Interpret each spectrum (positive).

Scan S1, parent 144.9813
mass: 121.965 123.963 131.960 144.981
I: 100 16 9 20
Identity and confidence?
Reads as inorganic or metal-containing ion. Confidence 0.80. Eluted at 563 s.

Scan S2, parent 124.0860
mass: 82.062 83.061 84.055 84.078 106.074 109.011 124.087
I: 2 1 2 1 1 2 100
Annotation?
Best ion formula, uncertain: C6H10N3+. Eluted at 568 s.

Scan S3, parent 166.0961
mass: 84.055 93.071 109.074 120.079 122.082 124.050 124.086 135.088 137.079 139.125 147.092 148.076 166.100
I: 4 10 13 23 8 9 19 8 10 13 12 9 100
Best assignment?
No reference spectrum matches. No confident formula. Low-mass fragments fit 124.050 C5H6N3O+, 120.079 C8H10N+, 84.055 C3H6N3+. Commonly read as 120.079 (phenylalanine immonium), though other structures fit. Eluted at 571 s.

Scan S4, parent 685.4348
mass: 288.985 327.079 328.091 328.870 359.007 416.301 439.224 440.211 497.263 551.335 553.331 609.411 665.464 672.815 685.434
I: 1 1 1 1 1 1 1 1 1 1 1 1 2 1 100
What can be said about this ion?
Composition C42H63NaO4P+; not identified further. This ion alone may not settle the call. Eluted at 571 s.

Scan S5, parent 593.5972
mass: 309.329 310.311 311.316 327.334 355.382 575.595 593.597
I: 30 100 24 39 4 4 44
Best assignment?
Best ion formula, uncertain: C38H77N2O2+. This spectrum alone may not be enough to confirm it. Eluted at 584 s.

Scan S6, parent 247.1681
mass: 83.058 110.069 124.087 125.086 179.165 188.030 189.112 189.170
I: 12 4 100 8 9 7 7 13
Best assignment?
Best ion formula, uncertain: C16H23O2+. A better scan would help confirm this. Confidence 0.77. Eluted at 595 s.

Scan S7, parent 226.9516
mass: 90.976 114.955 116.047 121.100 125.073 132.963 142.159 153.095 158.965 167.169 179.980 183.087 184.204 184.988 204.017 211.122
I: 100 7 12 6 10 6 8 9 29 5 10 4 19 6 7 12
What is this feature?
Reads as salt cluster ion (C3H3O6Na4+). Confidence 0.97. Eluted at 599 s.

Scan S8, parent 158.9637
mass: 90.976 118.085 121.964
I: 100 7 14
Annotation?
Reads as inorganic or metal-containing ion. Confidence 0.65. Eluted at 600 s.

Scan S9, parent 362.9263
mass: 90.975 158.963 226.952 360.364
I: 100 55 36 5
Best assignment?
Reads as inorganic or metal-containing ion. Confidence 0.80. Eluted at 601 s.

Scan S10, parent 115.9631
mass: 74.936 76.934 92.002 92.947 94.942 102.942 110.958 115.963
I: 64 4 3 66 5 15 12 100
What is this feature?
Reads as inorganic or metal-containing ion. Confidence 0.80. Eluted at 603 s.

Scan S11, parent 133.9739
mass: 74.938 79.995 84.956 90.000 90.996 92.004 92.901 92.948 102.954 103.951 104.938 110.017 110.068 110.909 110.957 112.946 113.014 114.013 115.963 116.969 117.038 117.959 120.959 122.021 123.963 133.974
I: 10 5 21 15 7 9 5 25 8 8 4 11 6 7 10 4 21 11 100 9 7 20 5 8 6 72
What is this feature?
Reads as inorganic or metal-containing ion. Confidence 0.65. Eluted at 603 s.

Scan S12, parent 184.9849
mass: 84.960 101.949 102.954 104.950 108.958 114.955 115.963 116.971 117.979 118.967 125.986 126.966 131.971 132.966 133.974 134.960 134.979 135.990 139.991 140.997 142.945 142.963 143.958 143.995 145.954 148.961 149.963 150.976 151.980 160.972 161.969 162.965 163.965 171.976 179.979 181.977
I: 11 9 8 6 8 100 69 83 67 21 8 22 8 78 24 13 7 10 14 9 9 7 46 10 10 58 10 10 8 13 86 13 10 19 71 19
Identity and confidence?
Reads as inorganic or metal-containing ion. Confidence 0.80. Eluted at 604 s.

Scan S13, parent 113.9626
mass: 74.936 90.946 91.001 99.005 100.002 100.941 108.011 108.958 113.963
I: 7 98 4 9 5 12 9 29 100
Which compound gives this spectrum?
Reads as inorganic or metal-containing ion. Confidence 0.80. Eluted at 605 s.

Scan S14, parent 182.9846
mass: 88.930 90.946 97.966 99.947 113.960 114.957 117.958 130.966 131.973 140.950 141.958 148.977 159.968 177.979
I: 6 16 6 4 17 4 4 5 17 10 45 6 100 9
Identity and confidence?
Reads as inorganic or metal-containing ion. Confidence 0.80. Eluted at 606 s.

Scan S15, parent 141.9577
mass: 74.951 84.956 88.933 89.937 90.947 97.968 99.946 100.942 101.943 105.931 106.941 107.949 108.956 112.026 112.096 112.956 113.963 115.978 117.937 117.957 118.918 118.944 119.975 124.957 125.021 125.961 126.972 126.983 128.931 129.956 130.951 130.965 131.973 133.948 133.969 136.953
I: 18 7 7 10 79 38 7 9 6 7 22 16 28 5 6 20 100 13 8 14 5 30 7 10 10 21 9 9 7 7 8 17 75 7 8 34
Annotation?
Reads as inorganic or metal-containing ion. Confidence 0.80. Eluted at 609 s.

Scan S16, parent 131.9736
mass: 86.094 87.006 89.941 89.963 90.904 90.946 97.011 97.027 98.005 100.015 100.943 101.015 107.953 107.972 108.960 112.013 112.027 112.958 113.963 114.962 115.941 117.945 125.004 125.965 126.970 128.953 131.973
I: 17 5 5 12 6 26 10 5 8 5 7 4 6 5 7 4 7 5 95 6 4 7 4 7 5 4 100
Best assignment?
Reads as inorganic or metal-containing ion. Confidence 0.80. Eluted at 610 s.

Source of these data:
Study organism: Escherichia coli
Instrument: maXis 4G
Study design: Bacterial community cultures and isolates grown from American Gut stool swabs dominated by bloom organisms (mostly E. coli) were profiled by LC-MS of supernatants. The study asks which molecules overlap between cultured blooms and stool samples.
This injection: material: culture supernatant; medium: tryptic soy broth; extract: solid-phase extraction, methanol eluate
Project: AMG Bloom Attack
